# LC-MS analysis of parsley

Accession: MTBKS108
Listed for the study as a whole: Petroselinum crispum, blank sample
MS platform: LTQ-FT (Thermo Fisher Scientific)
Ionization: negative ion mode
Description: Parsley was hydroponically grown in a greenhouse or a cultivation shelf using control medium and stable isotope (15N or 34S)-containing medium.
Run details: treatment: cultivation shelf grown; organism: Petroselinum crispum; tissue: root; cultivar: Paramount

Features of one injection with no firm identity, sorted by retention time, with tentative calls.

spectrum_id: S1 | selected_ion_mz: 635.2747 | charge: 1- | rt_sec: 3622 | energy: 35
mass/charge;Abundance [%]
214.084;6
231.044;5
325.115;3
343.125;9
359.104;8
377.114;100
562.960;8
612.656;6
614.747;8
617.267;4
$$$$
Candidate ion formulas, none certain: C38H39N2O7-, score 0.27. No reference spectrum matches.

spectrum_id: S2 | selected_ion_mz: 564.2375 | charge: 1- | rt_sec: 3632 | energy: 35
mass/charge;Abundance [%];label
179.046;7;C8H7N2O3-
210.088;7;C9H12N3O3-
254.079;23;C10H12N3O5-
272.089;11;C10H14N3O6-
288.066;5;
306.077;100;
437.212;5;C22H33N2O5S- (loss of C5H5NO3)
517.723;5;
561.202;3;
$$$$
Tentative composition C27H38N3O8S-. Estimated probability 0.69.

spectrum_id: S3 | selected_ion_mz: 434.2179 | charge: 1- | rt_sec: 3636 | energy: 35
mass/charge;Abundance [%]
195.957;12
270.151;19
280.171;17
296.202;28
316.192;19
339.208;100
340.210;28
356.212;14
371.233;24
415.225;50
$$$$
Tentative composition C23H32NO7-.

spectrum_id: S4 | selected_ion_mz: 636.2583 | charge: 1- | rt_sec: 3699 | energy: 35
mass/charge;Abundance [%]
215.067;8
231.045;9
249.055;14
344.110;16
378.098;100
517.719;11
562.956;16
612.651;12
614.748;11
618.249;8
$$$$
Candidate ion formulas, none certain: C30H42N3O10S-, score 0.12. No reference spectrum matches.

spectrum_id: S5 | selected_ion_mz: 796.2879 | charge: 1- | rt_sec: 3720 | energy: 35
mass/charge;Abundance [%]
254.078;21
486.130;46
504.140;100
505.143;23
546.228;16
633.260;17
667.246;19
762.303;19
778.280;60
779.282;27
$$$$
Precursor loses H2O to 778.280, H2S to 762.303, C5H7NO3 to 667.246. No confident formula. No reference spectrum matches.

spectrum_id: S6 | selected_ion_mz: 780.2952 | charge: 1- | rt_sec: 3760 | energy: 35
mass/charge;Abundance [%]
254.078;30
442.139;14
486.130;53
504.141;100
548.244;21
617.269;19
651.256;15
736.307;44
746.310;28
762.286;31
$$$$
Precursor loses H2O to 762.286, H2S to 746.310, CO2 to 736.307. No confident formula. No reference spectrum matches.

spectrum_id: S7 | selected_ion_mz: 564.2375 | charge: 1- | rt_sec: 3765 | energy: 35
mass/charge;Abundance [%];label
179.046;3;
210.088;4;
254.078;15;C10H12N3O5-
272.089;7;C10H14N3O6-
288.066;4;
306.077;100;
307.080;4;
546.230;3;
$$$$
Tentative composition C27H38N3O8S-. Estimated probability 0.69.

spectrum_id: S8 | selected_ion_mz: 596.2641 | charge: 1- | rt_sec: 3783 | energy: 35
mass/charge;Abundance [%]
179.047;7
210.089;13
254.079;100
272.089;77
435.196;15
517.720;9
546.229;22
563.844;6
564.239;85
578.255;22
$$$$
Precursor loses H2O to 578.255, CH4O to 564.239. Candidate ion formulas, none certain: C28H42N3O9S-, score 0.09. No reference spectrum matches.

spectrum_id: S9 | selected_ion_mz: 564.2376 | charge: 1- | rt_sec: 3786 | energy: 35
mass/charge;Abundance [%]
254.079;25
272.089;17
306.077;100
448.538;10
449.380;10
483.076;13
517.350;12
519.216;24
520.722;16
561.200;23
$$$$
Precursor loses CH3NO to 519.216. Candidate ion formulas, none certain: C28H39NO9P-, score 0.15. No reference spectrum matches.

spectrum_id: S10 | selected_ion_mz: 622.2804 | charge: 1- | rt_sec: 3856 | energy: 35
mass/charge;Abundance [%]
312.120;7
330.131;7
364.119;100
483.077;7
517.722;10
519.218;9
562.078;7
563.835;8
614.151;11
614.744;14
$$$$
Candidate ion formulas, none certain: C38H40NO7-, score 0.29. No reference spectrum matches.

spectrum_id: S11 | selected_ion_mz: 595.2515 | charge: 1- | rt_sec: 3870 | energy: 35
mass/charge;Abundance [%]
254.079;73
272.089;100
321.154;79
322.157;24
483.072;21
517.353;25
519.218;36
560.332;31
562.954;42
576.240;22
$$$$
Tentative composition C27H44ClO12-. This ion alone may not settle the call.

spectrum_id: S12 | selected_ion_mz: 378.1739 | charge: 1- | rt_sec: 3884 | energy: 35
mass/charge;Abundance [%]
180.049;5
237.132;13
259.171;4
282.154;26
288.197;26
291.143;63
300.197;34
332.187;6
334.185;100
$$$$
Precursor loses CO2 to 334.185. Candidate ion formulas, none certain: C20H28NO4S-, score 0.85. The first would be C20H29NO4S as [M-H]-. Under C20H28NO4S-: main product ions: 334.185 C19H28NO2S-, 332.187 C19H26NO4-, 300.197 C19H26NO2-, 291.143 C17H23O2S-, 288.197 C18H26NO2-, 282.154 C15H24NO2S-, 259.171 C17H23O2-, 237.132 C14H21OS-, 180.049 C9H10NOS-. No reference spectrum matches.

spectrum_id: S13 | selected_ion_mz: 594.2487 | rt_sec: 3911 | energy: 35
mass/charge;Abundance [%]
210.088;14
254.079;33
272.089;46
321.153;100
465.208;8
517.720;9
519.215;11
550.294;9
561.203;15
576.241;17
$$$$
Candidate ion formulas, none certain: C28H40N3O9S-, score 0.16. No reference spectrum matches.

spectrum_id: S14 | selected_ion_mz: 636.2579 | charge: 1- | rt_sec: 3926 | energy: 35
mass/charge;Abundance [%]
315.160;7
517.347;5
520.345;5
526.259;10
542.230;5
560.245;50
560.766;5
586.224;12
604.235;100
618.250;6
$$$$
Candidate ion formulas, none certain: C38H38NO8-, score 0.46. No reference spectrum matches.

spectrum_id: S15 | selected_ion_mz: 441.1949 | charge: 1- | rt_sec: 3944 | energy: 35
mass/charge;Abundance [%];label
193.123;8;C12H17O2-
195.139;5;C12H19O2-
253.127;23;C14H21O2S- (loss of C8H12O5)
259.171;5;C17H23O2- (loss of C5H10O5S)
277.181;5;C17H25O3- (loss of C5H8O4S)
293.158;40;C17H25O2S- (loss of C5H8O5)
311.169;54;C17H27O3S- (loss of C5H6O4)
323.133;5;C17H23O4S- (loss of C5H10O3)
381.175;51;C20H29O5S- (loss of C2H4O2)
399.185;100;C20H31O6S- (loss of C2H2O)
$$$$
Tentative composition C22H33O7S-. Estimated probability 0.54.

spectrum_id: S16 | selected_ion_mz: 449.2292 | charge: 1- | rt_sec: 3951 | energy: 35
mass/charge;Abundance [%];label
160.040;94;C9H6NO2-
201.104;25;C12H13N2O-
202.087;14;C12H12NO2-
245.093;71;C13H13N2O3-
321.110;100;C15H17N2O6- (loss of C8H16O)
355.202;22;C21H27N2O3- (loss of C2H6O4)
372.206;36;C21H28N2O4-•
373.214;30;C21H29N2O4- (loss of C2H4O3)
387.230;51;C22H31N2O4- (loss of CH2O3)
417.204;30;C22H29N2O6- (loss of CH4O)
$$$$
Tentative composition C23H33N2O7-. Estimated probability 0.59.

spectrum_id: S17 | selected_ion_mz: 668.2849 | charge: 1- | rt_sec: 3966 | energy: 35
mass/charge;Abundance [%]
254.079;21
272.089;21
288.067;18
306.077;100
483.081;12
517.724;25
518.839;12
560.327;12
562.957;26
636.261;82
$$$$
Candidate ion formulas, none certain: C39H42NO9-, score 0.34. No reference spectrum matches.

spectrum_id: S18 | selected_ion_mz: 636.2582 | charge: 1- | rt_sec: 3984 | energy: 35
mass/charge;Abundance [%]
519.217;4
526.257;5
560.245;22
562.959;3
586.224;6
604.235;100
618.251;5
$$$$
Candidate ion formulas, none certain: C30H42N3O10S-, score 0.10. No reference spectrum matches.

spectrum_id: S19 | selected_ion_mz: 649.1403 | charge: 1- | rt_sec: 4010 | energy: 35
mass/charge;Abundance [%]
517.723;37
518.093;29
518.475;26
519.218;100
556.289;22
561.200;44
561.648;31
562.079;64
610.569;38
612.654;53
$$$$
Tentative composition C29H29O17-. Much of the strong signal is not assigned to this ion.

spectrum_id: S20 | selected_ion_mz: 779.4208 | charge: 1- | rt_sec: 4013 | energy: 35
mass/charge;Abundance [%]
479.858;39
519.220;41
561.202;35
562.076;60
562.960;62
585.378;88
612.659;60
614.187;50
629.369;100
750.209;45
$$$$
Tentative composition C41H63O14-. Much of the strong signal is not assigned to this ion.

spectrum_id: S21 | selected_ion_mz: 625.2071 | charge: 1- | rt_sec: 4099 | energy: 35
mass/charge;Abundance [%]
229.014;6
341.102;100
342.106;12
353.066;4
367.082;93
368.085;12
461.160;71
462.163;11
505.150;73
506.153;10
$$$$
Candidate ion formulas, none certain: C36H33O10-, score 0.61. The first would be C36H34O10 as [M-H]-. Under C36H33O10-: fragments: 505.150 C28H25O9-, 461.160 C27H25O7-, 367.082 C20H15O7-, 341.102 C19H17O6-. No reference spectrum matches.

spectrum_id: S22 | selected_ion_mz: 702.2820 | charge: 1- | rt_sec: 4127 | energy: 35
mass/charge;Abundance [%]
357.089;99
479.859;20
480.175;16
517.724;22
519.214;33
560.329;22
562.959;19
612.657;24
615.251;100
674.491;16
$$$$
Candidate ion formulas, none certain: C41H40N3O8-, score 0.09. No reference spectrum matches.

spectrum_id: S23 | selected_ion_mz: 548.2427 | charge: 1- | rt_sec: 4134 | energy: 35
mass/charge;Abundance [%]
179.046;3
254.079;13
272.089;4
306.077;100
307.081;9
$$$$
Candidate ion formulas, none certain: C27H38N3O7S-, score 0.41. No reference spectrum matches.

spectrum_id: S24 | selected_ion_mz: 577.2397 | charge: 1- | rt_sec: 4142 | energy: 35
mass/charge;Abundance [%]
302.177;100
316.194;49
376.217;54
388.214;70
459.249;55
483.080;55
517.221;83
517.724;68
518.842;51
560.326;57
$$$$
Candidate ion formulas, none certain: C28H37N2O11-, score 0.23. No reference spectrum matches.

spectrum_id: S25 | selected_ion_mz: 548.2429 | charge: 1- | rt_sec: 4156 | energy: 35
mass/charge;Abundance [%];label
179.046;12;C8H7N2O3-
210.088;18;C9H12N3O3-
254.079;60;C10H12N3O5-
272.090;18;C10H14N3O6-
306.077;100;C10H16N3O6S-
449.945;11;
481.138;17;
482.108;12;
517.722;16;
519.216;26;C26H35N2O7S- (loss of CH3N)
$$$$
Tentative composition C27H38N3O7S-. Estimated probability 0.57.

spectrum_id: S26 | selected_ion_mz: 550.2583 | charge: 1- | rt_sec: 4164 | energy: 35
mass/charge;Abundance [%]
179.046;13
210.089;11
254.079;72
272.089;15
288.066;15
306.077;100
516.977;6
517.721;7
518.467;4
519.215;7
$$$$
Candidate ion formulas, none certain: C27H40N3O7S-, score 0.42. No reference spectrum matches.

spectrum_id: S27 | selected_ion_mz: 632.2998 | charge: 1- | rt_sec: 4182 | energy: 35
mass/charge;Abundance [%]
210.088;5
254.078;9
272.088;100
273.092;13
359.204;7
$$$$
Candidate ion formulas, none certain: C32H46N3O8S-, score 0.18. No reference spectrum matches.

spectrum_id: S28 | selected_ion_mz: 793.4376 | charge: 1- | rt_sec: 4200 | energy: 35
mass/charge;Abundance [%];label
453.339;6;C30H45O3-
455.354;9;C30H47O3-
519.214;6;
523.380;56;C34H51O4-
537.361;5;C34H49O5-
569.385;10;C35H53O6-
587.398;5;
612.653;5;
613.376;100;C36H53O8- (loss of C6H12O6)
731.439;10;C41H63O11- (loss of CH2O3)
$$$$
C42H65O14-; most likely C42H66O14 as [M-H]-. No structure assigned. Estimated probability 0.81.
Chance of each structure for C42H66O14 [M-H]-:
Calendulaglycoside E, CC1(C)CCC2(C(=O)O)CCC3(C)C(=CCC4C5(C)CCC(OC6OC(C(=O)O)C(OC7OC(CO)C(O)C(O)C7O)C(O)C6O)C(C)(C)C5CCC43C)C2C1 0.06
Zingibroside R1, CC1(C)CCC2(C(=O)O)CCC3(C)C(=CCC4C5(C)CCC(OC6OC(C(=O)O)C(O)C(O)C6OC6OC(CO)C(O)C(O)C6O)C(C)(C)C5CCC43C)C2C1 0.06
other 0.88

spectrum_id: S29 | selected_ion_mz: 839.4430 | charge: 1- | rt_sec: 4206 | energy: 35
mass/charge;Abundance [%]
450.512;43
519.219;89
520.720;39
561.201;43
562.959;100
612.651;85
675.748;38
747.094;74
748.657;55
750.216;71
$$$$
Tentative composition C43H67O16-. Much of the strong signal is not assigned to this ion.

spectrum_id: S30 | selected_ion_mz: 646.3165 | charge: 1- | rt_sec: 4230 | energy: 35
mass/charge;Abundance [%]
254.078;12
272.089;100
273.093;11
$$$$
Candidate ion formulas, none certain: C33H48N3O8S-, score 0.18. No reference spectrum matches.
